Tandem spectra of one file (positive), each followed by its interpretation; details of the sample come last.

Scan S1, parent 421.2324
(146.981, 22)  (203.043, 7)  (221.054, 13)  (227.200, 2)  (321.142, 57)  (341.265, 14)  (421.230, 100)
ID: [M+Na]+ of C18H39O7P; probably Tri(butoxyethyl)phosphate, CCCCOCCOP(=O)(OCCOCCCC)OCCOCCCC or a near isomer. Estimated probability 0.76. RT 9.6 min.
Structure candidates for C18H39O7P [M+Na]+, most likely first: Tri(butoxyethyl)phosphate, CCCCOCCOP(=O)(OCCOCCCC)OCCOCCCC: 0.32 | tris(6-hydroxyhexyl) phosphate, O=P(OCCCCCCO)(OCCCCCCO)OCCCCCCO: 0.14 | tris[2-(2-methylpropoxy)ethyl] phosphate, CC(C)COCCOP(=O)(OCCOCC(C)C)OCCOCC(C)C: 0.05 | not listed: 0.49
Peaks: 146.981 = C2H5NaO4P+ | 203.043 = C6H13NaO4P+ | 221.054 = C6H15NaO5P+ | 227.200 = C14H27O2+ | 321.142 = C12H27NaO6P+ | 341.265 = C18H38NaO4+ (loss of HPO3) | 421.230 = C18H39NaO7P+ precursor

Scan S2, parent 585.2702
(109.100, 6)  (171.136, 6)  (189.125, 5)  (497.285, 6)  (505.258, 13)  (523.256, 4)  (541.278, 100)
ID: C33H37N4O6+; most likely C33H36N4O6 as [M+H]+. No structure assigned. A better scan would help confirm this. Estimated probability 0.70. RT 9.5 min.
Peaks: 109.100 = C8H13+ | 505.258 = C32H33N4O2+ (loss of CH4O4) | 541.278 = C32H37N4O4+ (loss of CO2)

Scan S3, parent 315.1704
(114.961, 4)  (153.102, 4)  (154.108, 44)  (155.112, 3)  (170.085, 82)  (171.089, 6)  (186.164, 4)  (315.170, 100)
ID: Fragments with one fitting formula: 154.108 C6H12N5+, 153.102 C8H13N2O+. No confident formula. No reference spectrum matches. RT 9.3 min.

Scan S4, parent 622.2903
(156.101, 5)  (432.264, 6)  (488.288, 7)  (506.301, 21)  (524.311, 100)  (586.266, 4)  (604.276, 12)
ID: Losses from the precursor: H2O to 604.276, H3PO4 to 524.311. Fragments with one fitting formula: 156.101 C8H14NO2+. No confident formula. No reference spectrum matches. RT 9.3 min.

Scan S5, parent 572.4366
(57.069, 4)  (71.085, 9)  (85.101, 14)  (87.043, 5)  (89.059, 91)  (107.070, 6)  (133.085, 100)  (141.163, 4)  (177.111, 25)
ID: [M+NH4]+ of C28H58O10; a weak lead is CCCCCCCCCCOCCOCCOCCOCCOCCOCCOCCOCCOCCO or something close to it. Estimated probability 0.52. RT 9.4 min.
Structure candidates for C28H58O10 [M+NH4]+, most likely first: CCCCCCCCCCOCCOCCOCCOCCOCCOCCOCCOCCOCCO: 0.52 | CC(C)CCCCCCCOCCOCCOCCOCCOCCOCCOCCOCCOCCO: 0.04 | not listed: 0.44
Peaks: 57.069 = C4H9+ | 71.085 = C5H11+ | 85.101 = C6H13+ | 87.043 = C4H7O2+ | 89.059 = C4H9O2+ | 107.070 = C4H11O3+ | 133.085 = C6H13O3+ | 141.163 = C10H21+ | 177.111 = C8H17O4+

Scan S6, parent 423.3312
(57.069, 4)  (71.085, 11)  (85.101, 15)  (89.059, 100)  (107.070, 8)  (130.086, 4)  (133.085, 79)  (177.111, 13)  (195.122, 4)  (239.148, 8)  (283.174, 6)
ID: [M+H]+ of C22H46O7; a weak lead is CCCCCCCCCCOCCOCCOCCOCCOCCOCCO or something close to it. Likely class: Organooxygen compounds. Estimated probability 0.59. RT 9.4 min.
Structure candidates for C22H46O7 [M+H]+, most likely first: CCCCCCCCCCOCCOCCOCCOCCOCCOCCO: 0.59 | not listed: 0.41
Peaks: 57.069 = C4H9+ | 71.085 = C5H11+ | 85.101 = C6H13+ | 89.059 = C4H9O2+ | 107.070 = C4H11O3+ | 133.085 = C6H13O3+ | 177.111 = C8H17O4+ | 195.122 = C8H19O5+ | 239.148 = C10H23O6+ | 283.174 = C12H27O7+

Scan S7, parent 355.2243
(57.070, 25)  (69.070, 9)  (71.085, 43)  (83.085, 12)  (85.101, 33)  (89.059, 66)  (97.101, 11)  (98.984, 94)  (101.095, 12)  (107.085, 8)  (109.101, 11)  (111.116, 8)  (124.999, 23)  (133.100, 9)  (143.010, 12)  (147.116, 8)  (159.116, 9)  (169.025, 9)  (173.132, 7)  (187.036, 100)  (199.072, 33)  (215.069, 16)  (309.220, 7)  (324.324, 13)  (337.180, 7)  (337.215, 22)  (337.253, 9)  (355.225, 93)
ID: Ranked ion formulas (unconfirmed): C16H36O6P+ 0.75; C21H32NaO3+ 0.23. The first would be C16H35O6P as [M+H]+. If C16H36O6P+: main product ions: 199.072 C6H16O5P+, 187.036 C4H12O6P+, 173.132 C13H17+, 169.025 C4H10O5P+, 159.116 C12H15+, 147.116 C11H15+, 143.010 C2H8O5P+, 133.100 C10H13+, 124.999 C2H6O4P+, 111.116 C8H15+, 109.101 C8H13+, 107.085 C8H11+, 101.095 C6H13O+, 98.984 H4O4P+, 97.101 C7H13+, 89.059 C4H9O2+, 85.101 C6H13+, 83.085 C6H11+, 71.085 C5H11+, 69.070 C5H9+, 57.070 C4H9+. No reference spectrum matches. RT 9.5 min.

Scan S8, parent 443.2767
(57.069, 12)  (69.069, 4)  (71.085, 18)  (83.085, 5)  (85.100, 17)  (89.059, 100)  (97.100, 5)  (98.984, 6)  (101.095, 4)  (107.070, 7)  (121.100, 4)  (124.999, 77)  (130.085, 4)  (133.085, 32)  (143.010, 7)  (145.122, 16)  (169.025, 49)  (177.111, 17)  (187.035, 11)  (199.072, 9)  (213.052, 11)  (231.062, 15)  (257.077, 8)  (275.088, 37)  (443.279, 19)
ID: [M+H]+ of C20H43O8P; a weak lead is CCCCCCCCCCCCOCCOCCOCCOCCOP(=O)(O)O or something close to it. Likely class: Organic phosphoric acids and derivatives. Estimated probability 0.64. RT 9.5 min.
Structure candidates for C20H43O8P [M+H]+, most likely first: CCCCCCCCCCCCOCCOCCOCCOCCOP(=O)(O)O: 0.64 | not listed: 0.36
Peaks: 57.069 = C4H9+ | 69.069 = C5H9+ | 71.085 = C5H11+ | 83.085 = C6H11+ | 85.100 = C6H13+ | 89.059 = C4H9O2+ | 97.100 = C7H13+ | 98.984 = H4O4P+ | 101.095 = C6H13O+ | 107.070 = C4H11O3+ | 121.100 = C9H13+ | 124.999 = C2H6O4P+ | 133.085 = C6H13O3+ | 143.010 = C2H8O5P+ | 145.122 = C8H17O2+ | 169.025 = C4H10O5P+ | 177.111 = C8H17O4+ | 187.035 = C4H12O6P+ | 199.072 = C6H16O5P+ | 213.052 = C6H14O6P+ | 231.062 = C6H16O7P+ | 257.077 = C8H18O7P+ | 275.088 = C8H20O8P+ | 443.279 = C20H44O8P+ precursor

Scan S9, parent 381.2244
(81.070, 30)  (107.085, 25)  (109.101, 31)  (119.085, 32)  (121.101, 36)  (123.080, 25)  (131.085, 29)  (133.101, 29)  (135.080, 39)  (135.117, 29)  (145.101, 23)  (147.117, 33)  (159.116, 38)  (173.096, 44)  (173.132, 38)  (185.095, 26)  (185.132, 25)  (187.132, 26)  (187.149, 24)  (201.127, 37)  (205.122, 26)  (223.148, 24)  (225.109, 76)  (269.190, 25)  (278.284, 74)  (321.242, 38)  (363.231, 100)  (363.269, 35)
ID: C19H34NaO6+; most likely C19H34O6 as [M+Na]+. No structure assigned. A better scan would help confirm this. Estimated probability 0.87. RT 9.6 min.
Peaks: 81.070 = C6H9+ | 107.085 = C8H11+ | 109.101 = C8H13+ | 119.085 = C9H11+ | 121.101 = C9H13+ | 123.080 = C8H11O+ | 131.085 = C10H11+ | 133.101 = C10H13+ | 135.080 = C9H11O+ | 135.117 = C10H15+ | 145.101 = C11H13+ | 147.117 = C11H15+ | 159.116 = C12H15+ | 173.096 = C12H13O+ | 173.132 = C13H17+ | 185.095 = C13H13O+ | 185.132 = C14H17+ | 187.132 = C10H19O3+ | 205.122 = C13H17O2+ | 225.109 = C10H18NaO4+

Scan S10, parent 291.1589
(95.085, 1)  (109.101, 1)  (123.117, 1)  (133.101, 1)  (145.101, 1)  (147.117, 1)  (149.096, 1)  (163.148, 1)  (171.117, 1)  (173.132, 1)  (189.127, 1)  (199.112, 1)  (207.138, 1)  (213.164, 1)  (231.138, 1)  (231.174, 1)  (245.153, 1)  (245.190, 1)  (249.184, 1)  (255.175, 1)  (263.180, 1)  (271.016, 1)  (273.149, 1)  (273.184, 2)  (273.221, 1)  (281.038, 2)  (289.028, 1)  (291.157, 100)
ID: Ion formula probably C17H23O4+. A better scan would help confirm this. Estimated probability 0.90. RT 9.6 min.
Peaks: 95.085 = C7H11+ | 109.101 = C8H13+ | 123.117 = C9H15+ | 133.101 = C10H13+ | 145.101 = C11H13+ | 147.117 = C11H15+ | 149.096 = C10H13O+ | 163.148 = C12H19+ | 171.117 = C13H15+ | 173.132 = C13H17+ | 189.127 = C13H17O+ | 207.138 = C13H19O2+ (loss of C4H4O2) | 245.153 = C16H21O2+ (loss of CH2O2) | 291.157 = C17H23O4+ precursor

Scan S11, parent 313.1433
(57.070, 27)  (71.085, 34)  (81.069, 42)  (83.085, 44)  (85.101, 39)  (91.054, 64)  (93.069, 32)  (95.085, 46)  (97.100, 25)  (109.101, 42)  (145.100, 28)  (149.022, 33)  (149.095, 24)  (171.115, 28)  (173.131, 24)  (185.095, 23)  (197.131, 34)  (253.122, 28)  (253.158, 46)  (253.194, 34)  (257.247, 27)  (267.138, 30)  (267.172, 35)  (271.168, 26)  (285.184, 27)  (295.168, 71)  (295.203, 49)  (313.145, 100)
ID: Ion formula probably C19H21O4+. Estimated probability 0.88. RT 9.7 min.
Peaks: 57.070 = C4H9+ | 71.085 = C5H11+ | 81.069 = C6H9+ | 83.085 = C6H11+ | 85.101 = C6H13+ | 91.054 = C7H7+ | 93.069 = C7H9+ | 95.085 = C7H11+ | 97.100 = C7H13+ | 109.101 = C8H13+ | 145.100 = C11H13+ | 149.022 = C8H5O3+ | 149.095 = C10H13O+ | 171.115 = C13H15+ | 173.131 = C13H17+ | 185.095 = C13H13O+ | 197.131 = C15H17+ | 253.122 = C17H17O2+ (loss of C2H4O2) | 313.145 = C19H21O4+ precursor

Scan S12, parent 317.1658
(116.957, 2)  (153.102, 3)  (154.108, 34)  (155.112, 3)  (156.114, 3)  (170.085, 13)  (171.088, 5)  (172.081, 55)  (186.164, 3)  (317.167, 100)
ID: Fragments with one fitting formula: 154.108 C6H12N5+, 153.102 C8H13N2O+. No confident formula. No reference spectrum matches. RT 9.3 min.

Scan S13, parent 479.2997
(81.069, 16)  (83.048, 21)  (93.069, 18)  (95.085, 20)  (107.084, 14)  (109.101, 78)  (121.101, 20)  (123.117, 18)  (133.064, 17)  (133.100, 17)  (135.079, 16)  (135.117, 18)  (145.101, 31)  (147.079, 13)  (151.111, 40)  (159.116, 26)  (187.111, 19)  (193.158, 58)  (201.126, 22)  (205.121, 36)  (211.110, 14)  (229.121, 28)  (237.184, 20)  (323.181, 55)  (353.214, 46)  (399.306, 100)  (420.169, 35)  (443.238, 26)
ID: Ion formula C27H43O7+; adduct and structure open. Estimated probability 0.96. RT 9.4 min.
Structure candidates for C27H42O7 [M+H]+, most likely first: CC=CCCC1CC=CC(O)C(C)(C)C(=O)C(C)C=C(C)C2(C)CC(O)CC(O)(CC(=O)O1)O2: 0.08 | 20,21-didehydroacutiphycin, CC=CCCC1CC=C(C)C(O)C(C)(C)C(=O)C(C)C=C(C)C2CC(O)CC(O)(CC(=O)O1)O2: 0.06 | not listed: 0.86
Peaks: 81.069 = C6H9+ | 83.048 = C5H7O+ | 93.069 = C7H9+ | 95.085 = C7H11+ | 107.084 = C8H11+ | 109.101 = C8H13+ | 121.101 = C9H13+ | 123.117 = C9H15+ | 133.064 = C9H9O+ | 133.100 = C10H13+ | 135.079 = C9H11O+ | 135.117 = C10H15+ | 145.101 = C11H13+ | 147.079 = C10H11O+ | 151.111 = C10H15O+ | 159.116 = C12H15+ | 187.111 = C13H15O+ | 193.158 = C13H21O+ | 201.126 = C14H17O+ | 205.121 = C13H17O2+ | 211.110 = C15H15O+ | 229.121 = C15H17O2+ | 237.184 = C15H25O2+

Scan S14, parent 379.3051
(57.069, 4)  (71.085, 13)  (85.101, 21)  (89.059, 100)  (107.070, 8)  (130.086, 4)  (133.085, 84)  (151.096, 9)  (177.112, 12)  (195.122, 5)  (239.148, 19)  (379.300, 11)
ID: [M+H]+ of C20H42O6; a weak lead is 2-[2-[2-[2-(2-decoxyethoxy)ethoxy]ethoxy]ethoxy]ethanol, CCCCCCCCCCOCCOCCOCCOCCOCCO or something close to it. Estimated probability 0.62. RT 9.5 min.
Structure candidates for C20H42O6 [M+H]+, most likely first: 2-[2-[2-[2-(2-decoxyethoxy)ethoxy]ethoxy]ethoxy]ethanol, CCCCCCCCCCOCCOCCOCCOCCOCCO: 0.62 | CCCCCCC(C)CCOCCOCCOCCOCCOCCO: 0.06 | not listed: 0.32
Peaks: 57.069 = C4H9+ | 71.085 = C5H11+ | 85.101 = C6H13+ | 89.059 = C4H9O2+ | 107.070 = C4H11O3+ | 133.085 = C6H13O3+ | 151.096 = C6H15O4+ | 177.112 = C8H17O4+ | 195.122 = C8H19O5+ | 239.148 = C10H23O6+ | 379.300 = C20H43O6+ precursor

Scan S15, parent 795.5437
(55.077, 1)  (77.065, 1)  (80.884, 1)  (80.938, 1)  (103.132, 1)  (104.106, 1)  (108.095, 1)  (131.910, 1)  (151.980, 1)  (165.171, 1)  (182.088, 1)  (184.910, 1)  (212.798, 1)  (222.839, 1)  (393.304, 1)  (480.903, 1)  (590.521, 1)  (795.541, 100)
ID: Ion formula C39H80NaO14+; adduct and structure open. This ion alone may not settle the call. RT 9.4 min.

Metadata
Source given for the study: environmental samples
Mass spectrometer: LTQ Orbitrap Elite
Preparation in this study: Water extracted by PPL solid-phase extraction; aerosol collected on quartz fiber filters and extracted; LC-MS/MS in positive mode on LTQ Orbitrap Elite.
Sample: setting: surf zone; extract: PPL solid-phase extraction; material: seawater or river water; method: LC-MS/MS positive mode, LTQ Orbitrap Elite; latitude and longitude as deposited: 32.63 N, 117.14 W
Study: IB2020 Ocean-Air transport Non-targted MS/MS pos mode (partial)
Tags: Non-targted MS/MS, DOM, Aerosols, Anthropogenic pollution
